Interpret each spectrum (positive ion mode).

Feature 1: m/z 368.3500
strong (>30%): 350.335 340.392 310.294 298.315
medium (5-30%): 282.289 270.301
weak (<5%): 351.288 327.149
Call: Composition C23H46NO2+; not identified further. A better scan would help confirm this. Much of the strong signal is not assigned to this ion. Retention time: 36.9 min.

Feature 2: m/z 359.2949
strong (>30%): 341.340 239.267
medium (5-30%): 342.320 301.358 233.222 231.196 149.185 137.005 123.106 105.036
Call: Ion formula probably C24H39O2+. A better scan would help confirm this. Retention time: 37.0 min.

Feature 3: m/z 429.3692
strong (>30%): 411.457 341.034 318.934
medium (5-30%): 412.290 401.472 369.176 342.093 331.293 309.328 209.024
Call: Likely siloxane background ion. A better scan would help confirm this. Retention time: 37.0 min.

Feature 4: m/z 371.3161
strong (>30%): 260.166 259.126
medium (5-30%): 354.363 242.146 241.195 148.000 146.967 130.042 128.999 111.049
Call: Composition C22H43O4+; not identified further. A better scan would help confirm this. Much of the strong signal is not assigned to this ion. Retention time: 37.0 min.

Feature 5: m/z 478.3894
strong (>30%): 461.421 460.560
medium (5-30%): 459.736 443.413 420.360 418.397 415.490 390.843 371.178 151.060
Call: Ion formula probably C29H52NO4+. A better scan would help confirm this. Much of the strong signal is not assigned to this ion. Retention time: 37.1 min.

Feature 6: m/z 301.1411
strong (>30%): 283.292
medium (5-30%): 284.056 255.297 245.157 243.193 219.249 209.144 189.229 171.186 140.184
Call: Ion formula probably C16H22NaO4+. A better scan would help confirm this. Retention time: 37.2 min.

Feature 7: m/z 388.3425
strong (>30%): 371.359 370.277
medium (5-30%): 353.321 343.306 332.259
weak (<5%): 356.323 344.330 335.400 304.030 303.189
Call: Composition C22H46NO4+; not identified further. A better scan would help confirm this. Much of the strong signal is not assigned to this ion. Retention time: 37.2 min.

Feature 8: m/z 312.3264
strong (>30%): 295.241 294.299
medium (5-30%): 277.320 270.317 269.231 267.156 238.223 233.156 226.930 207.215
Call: Ion formula probably C20H42NO+. Retention time: 37.4 min.

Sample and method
Organism or sample type: Homo sapiens
Instrument: LTQ Orbitrap Velos
Sample: method: lipidomics, positive mode, LC-MS/MS, LTQ Orbitrap Velos; treatment: icMERS-CoV infection; time: 36 h; material: primary human airway epithelial cells; extract: MPLEx chloroform/methanol, lipid phase
Project: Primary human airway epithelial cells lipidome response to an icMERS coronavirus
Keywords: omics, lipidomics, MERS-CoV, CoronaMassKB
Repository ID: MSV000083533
